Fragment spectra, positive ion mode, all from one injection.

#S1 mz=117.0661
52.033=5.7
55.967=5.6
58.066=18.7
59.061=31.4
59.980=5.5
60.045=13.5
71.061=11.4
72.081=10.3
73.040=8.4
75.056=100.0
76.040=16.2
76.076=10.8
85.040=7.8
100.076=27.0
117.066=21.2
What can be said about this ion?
Likely formula C4H8N2O2 ([M+H]+, ion C4H9N2O2+). Elutes at 1062 s.
Possible structures for C4H8N2O2 [M+H]+ (probability): CC(=O)NNC(C)=O (0.40) | N-Acetylglycinamide, CC(=O)NCC(N)=O (0.03) | not listed (0.57)
Fragment ions: 117.066 = precursor | 85.040 = C3H5N2O+ | 76.040 = C2H6NO2+ | 75.056 = C2H7N2O+ | 73.040 = C2H5N2O+ | 71.061 = C3H7N2+ | 60.045 = C2H6NO+ | 59.061 = C2H7N2+ | 58.066 = C3H8N+

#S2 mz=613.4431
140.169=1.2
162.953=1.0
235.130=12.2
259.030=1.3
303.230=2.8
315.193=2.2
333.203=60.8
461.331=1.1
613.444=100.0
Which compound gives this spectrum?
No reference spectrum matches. Candidate ion formulas, none certain: C33H61N2O8+, score 0.11. Elutes at 1091 s.

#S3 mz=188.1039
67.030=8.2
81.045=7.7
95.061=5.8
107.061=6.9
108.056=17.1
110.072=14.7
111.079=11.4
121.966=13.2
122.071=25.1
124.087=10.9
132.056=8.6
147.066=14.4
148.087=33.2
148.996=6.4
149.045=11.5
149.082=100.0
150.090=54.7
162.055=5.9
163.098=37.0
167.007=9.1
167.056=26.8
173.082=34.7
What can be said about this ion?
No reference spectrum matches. Formula: undetermined. Fragments with one fitting formula: 149.082 C7H9N4+, 148.087 C8H10N3+, 132.056 C7H6N3+, 124.087 C6H10N3+, 122.071 C6H8N3+, 110.072 C5H8N3+, 95.061 C5H7N2+, 81.045 C4H5N2+, 67.030 C3H3N2+. Elutes at 1072 s.

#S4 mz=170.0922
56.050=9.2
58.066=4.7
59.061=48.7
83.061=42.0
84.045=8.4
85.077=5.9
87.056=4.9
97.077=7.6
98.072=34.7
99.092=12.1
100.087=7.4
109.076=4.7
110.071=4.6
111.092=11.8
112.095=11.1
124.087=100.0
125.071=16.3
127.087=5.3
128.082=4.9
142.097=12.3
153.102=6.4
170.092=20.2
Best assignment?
The ion is C7H12N3O2+. A better scan would help confirm this. Elutes at 1056 s.
Fragment ions: 170.092 = precursor | 142.097 = C6H12N3O+ | 128.082 = C5H10N3O+ | 127.087 = C6H11N2O+ | 125.071 = C6H9N2O+ | 124.087 = C6H10N3+ | 111.092 = C6H11N2+ | 110.071 = C5H8N3+ | 109.076 = C6H9N2+ | 100.087 = C4H10N3+ | 99.092 = C5H11N2+ | 98.072 = C4H8N3+ | 97.077 = C5H9N2+ | 87.056 = C3H7N2O+ | 85.077 = C4H9N2+ | 84.045 = C4H6NO+ | 83.061 = C4H7N2+ | 59.061 = C2H7N2+ | 58.066 = C3H8N+ | 56.050 = C3H6N+

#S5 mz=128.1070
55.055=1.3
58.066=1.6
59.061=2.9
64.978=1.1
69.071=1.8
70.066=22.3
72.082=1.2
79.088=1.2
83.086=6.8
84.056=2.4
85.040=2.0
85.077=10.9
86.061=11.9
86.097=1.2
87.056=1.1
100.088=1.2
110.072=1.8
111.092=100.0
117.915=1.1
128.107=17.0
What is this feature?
Likely formula C7H13NO ([M+H]+, ion C7H14NO+). Some main peaks are unassigned, so the spectrum may be mixed. Elutes at 1067 s.

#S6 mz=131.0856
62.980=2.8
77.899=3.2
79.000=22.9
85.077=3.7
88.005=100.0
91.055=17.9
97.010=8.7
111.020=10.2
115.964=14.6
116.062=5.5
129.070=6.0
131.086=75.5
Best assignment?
Tentative composition C10H11+. Some main peaks are unassigned, so the spectrum may be mixed. Elutes at 1068 s.

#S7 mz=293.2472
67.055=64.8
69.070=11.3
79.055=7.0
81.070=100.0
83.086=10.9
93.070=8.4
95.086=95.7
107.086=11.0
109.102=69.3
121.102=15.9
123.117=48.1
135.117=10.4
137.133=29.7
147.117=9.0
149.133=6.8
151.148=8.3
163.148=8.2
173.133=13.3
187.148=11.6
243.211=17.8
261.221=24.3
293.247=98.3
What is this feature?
A weak lead: FA 18:3 methyl ester, C19H32O2, [M+H]+. Elutes at 1058 s.
Fragment ions: 293.247 = precursor | 261.221 = C18H29O+ | 243.211 = C18H27+ | 163.148 = C12H19+ | 151.148 = C11H19+ | 149.133 = C11H17+ | 147.117 = C11H15+ | 137.133 = C10H17+ | 135.117 = C10H15+ | 123.117 = C9H15+ | 121.102 = C9H13+ | 109.102 = C8H13+ | 107.086 = C8H11+ | 95.086 = C7H11+ | 93.070 = C7H9+ | 83.086 = C6H11+ | 81.070 = C6H9+ | 79.055 = C6H7+ | 69.070 = C5H9+ | 67.055 = C5H7+

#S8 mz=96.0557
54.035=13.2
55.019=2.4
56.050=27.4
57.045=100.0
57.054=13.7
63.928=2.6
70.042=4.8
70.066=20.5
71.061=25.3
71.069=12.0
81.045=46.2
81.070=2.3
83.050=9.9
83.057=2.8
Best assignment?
Tentative composition C4H6N3+. Elutes at 1080 s.
Fragment ions: 57.045 = C2H5N2+ | 56.050 = C3H6N+ | 54.035 = C3H4N+

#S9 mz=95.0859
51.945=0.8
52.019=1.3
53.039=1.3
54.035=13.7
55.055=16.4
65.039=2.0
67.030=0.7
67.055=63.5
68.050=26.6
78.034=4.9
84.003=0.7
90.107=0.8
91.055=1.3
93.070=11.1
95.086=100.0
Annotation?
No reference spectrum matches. Formula: undetermined. Losses from the precursor: C2H4 to 67.055. Fragments with one fitting formula: 93.070 C7H9+, 67.055 C5H7+, 55.055 C4H7+. Elutes at 1065 s.

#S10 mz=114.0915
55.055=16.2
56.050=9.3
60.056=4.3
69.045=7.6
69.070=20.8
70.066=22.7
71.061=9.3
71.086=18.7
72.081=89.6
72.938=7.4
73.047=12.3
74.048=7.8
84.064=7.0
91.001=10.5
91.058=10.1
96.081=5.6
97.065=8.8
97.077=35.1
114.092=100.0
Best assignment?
Tentative composition C6H12NO+. Elutes at 1065 s.
Fragment ions: 114.092 = precursor | 97.065 = C6H9O+ | 96.081 = C6H10N+ | 72.081 = C4H10N+ | 71.086 = C5H11+ | 70.066 = C4H8N+ | 69.070 = C5H9+ | 56.050 = C3H6N+ | 55.055 = C4H7+

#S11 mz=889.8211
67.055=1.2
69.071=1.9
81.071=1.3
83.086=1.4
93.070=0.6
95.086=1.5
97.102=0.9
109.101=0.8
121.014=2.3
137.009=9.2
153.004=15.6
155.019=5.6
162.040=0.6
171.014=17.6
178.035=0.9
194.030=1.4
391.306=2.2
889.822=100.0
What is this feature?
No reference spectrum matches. Formula: undetermined. Fragments with one fitting formula: 95.086 C7H11+, 83.086 C6H11+, 81.071 C6H9+, 69.071 C5H9+, 67.055 C5H7+. Elutes at 1060 s.

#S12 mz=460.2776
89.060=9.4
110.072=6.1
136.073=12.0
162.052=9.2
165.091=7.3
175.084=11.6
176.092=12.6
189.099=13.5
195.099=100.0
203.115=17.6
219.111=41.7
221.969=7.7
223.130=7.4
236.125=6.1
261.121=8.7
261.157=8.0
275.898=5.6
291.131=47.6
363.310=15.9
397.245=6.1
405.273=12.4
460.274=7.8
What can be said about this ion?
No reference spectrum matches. Formula: undetermined. Fragments with one fitting formula: 110.072 C5H8N3+, 89.060 C4H9O2+. Elutes at 1061 s.

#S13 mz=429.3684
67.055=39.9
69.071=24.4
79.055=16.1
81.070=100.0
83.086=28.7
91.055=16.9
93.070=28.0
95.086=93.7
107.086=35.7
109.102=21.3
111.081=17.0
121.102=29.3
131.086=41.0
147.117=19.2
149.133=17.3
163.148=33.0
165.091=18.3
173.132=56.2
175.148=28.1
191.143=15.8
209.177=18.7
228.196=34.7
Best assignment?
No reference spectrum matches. Candidate ion formulas, none certain: C24H49N2O4+, score 0.81. The first would be C24H48N2O4 as [M+H]+. Assuming C24H49N2O4+: fragment formulas: 228.196 C13H26NO2+, 191.143 C13H19O+, 175.148 C13H19+, 173.132 C13H17+, 165.091 C10H13O2+, 163.148 C12H19+, 149.133 C11H17+, 147.117 C11H15+, 131.086 C10H11+, 121.102 C9H13+, 111.081 C7H11O+, 109.102 C8H13+, 107.086 C8H11+, 95.086 C7H11+, 93.070 C7H9+, 91.055 C7H7+, 83.086 C6H11+, 81.070 C6H9+, 79.055 C6H7+, 69.071 C5H9+, 67.055 C5H7+. Elutes at 1065 s.

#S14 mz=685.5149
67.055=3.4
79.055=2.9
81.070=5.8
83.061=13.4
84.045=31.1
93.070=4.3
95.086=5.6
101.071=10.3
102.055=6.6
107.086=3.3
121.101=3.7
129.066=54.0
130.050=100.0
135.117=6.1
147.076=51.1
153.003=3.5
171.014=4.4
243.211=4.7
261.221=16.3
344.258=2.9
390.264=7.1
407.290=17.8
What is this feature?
Likely formula C41H68N2O6 ([M+H]+, ion C41H69N2O6+). Elutes at 1096 s.
Possible structures for C41H68N2O6 [M+H]+ (probability): CCC=CCC=CCC=CCCCCCCCC(=O)OC(C)CCCC=CCC=CCCCCCCCC(=O)NC(CCC(N)=O)C(=O)O (0.30) | CCC=CCC=CCC=CCCCCCCCC(=O)OC(C=CCC=CCCCCC)CCCCCCC(=O)NC(CCC(N)=O)C(=O)O (in silico) (0.05) | not listed (0.65)
Fragment ions: 407.290 = C23H39N2O4+ | 390.264 = C23H36NO4+ | 243.211 = C18H27+ | 147.076 = C5H11N2O3+ | 135.117 = C10H15+ | 130.050 = C5H8NO3+ | 129.066 = C5H9N2O2+ | 102.055 = C4H8NO2+ | 101.071 = C4H9N2O+ | 95.086 = C7H11+ | 93.070 = C7H9+ | 84.045 = C4H6NO+ | 83.061 = C4H7N2+ | 81.070 = C6H9+

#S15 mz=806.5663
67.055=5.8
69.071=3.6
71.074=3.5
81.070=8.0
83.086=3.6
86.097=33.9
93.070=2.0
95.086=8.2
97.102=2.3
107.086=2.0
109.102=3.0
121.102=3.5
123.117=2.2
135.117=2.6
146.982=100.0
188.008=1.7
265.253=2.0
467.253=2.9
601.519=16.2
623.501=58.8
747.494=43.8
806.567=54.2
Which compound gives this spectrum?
Likely formula C44H82NO8P ([M+Na]+, ion C44H82NNaO8P+). Class: Glycerophospholipids. Elutes at 1062 s.
Fragment ions: 806.567 = precursor | 747.494 = C41H73NaO8P+ | 146.982 = C2H5NaO4P+ | 95.086 = C7H11+ | 86.097 = C5H12N+ | 81.070 = C6H9+ | 67.055 = C5H7+

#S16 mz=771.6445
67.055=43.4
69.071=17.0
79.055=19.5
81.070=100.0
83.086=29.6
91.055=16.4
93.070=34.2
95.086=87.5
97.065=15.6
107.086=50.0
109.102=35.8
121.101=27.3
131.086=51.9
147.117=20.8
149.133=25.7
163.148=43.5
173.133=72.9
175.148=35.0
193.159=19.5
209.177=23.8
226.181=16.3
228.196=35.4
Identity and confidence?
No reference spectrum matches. Formula: undetermined. Fragments with one fitting formula: 173.133 C13H17+, 163.148 C12H19+, 149.133 C11H17+, 147.117 C11H15+, 131.086 C10H11+, 121.101 C9H13+, 109.102 C8H13+, 107.086 C8H11+, 97.065 C6H9O+, 95.086 C7H11+, 93.070 C7H9+, 91.055 C7H7+, 83.086 C6H11+, 81.070 C6H9+, 79.055 C6H7+, 69.071 C5H9+, 67.055 C5H7+. Commonly read as 91.055 (benzyl or tropylium), though other structures fit. Elutes at 1066 s.

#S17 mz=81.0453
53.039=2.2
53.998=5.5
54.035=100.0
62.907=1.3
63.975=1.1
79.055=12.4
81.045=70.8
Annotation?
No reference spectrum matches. Formula: undetermined. Losses from the precursor: HCN to 54.035. Fragments with one fitting formula: 54.035 C3H4N+. Elutes at 1072 s.

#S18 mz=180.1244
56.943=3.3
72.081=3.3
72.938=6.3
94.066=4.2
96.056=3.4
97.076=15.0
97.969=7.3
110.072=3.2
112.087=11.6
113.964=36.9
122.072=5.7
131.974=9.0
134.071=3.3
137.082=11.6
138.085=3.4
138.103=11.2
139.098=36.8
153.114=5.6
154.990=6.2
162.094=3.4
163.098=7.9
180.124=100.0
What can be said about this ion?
The ion is C8H14N5+. Elutes at 1056 s.
Fragment ions: 180.124 = precursor | 163.098 = C8H11N4+ | 153.114 = C7H13N4+ | 139.098 = C6H11N4+ | 138.103 = C7H12N3+ | 137.082 = C6H9N4+ | 134.071 = C7H8N3+ | 122.072 = C6H8N3+ | 112.087 = C5H10N3+ | 110.072 = C5H8N3+ | 97.076 = C5H9N2+ | 96.056 = C4H6N3+ | 94.066 = C6H8N+ | 72.081 = C4H10N+

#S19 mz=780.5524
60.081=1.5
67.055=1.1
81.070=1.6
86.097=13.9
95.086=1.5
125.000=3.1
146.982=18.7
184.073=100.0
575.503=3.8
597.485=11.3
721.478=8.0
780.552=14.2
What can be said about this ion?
Likely the lipid PC 36:5 (C44H78NO8P, [M+H]+). Elutes at 1058 s.
Fragment ions: 780.552 = precursor | 597.485 = C32H70O7P+ | 184.073 = C5H15NO4P+ | 86.097 = C5H12N+

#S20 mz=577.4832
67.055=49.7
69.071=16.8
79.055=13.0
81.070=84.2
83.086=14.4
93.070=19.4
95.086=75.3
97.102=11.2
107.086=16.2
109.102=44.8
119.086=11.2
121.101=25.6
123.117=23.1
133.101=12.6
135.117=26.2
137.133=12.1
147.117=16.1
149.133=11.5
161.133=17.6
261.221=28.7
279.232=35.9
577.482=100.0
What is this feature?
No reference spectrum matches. Candidate ion formulas, none certain: C36H65O5+, score 0.84. Assuming C36H65O5+: peaks explained: 279.232 C18H31O2+, 261.221 C18H29O+, 161.133 C12H17+, 149.133 C11H17+, 147.117 C11H15+, 137.133 C10H17+, 135.117 C10H15+, 133.101 C10H13+, 123.117 C9H15+, 121.101 C9H13+, 119.086 C9H11+, 109.102 C8H13+, 107.086 C8H11+, 97.102 C7H13+, 95.086 C7H11+, 93.070 C7H9+, 83.086 C6H11+, 81.070 C6H9+, 79.055 C6H7+, 69.071 C5H9+, 67.055 C5H7+. Elutes at 1080 s.

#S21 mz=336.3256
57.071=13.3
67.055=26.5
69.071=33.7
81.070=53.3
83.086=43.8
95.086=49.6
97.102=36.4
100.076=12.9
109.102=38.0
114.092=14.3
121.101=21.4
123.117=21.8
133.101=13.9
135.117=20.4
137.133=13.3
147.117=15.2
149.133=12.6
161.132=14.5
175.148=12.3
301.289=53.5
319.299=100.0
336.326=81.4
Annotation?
A weak lead: FA 22:2 amide, C22H41NO, [M+H]+. Elutes at 1055 s.
Fragment ions: 336.326 = precursor | 319.299 = C22H39O+ | 301.289 = C22H37+ | 175.148 = C13H19+ | 161.132 = C12H17+ | 149.133 = C11H17+ | 147.117 = C11H15+ | 137.133 = C10H17+ | 135.117 = C10H15+ | 133.101 = C10H13+ | 123.117 = C9H15+ | 121.101 = C9H13+ | 114.092 = C6H12NO+ | 109.102 = C8H13+ | 100.076 = C5H10NO+ | 97.102 = C7H13+ | 95.086 = C7H11+ | 83.086 = C6H11+ | 81.070 = C6H9+ | 69.071 = C5H9+ | 67.055 = C5H7+ | 57.071 = C4H9+

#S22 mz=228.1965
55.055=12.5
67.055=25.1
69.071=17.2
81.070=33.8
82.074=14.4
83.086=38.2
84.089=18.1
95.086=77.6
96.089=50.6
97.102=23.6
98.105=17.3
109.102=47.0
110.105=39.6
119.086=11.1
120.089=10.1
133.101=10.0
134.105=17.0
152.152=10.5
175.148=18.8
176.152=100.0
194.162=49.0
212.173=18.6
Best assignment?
Tentative composition C13H26NO2+. Some main peaks are unassigned, so the spectrum may be mixed. Elutes at 1067 s.

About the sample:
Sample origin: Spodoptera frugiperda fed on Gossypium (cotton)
Acquired on: Q Exactive
Preparation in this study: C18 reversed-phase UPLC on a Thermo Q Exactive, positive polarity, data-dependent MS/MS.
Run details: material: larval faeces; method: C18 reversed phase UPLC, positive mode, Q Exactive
Project: Massive Cotton pos gutcontent faeces
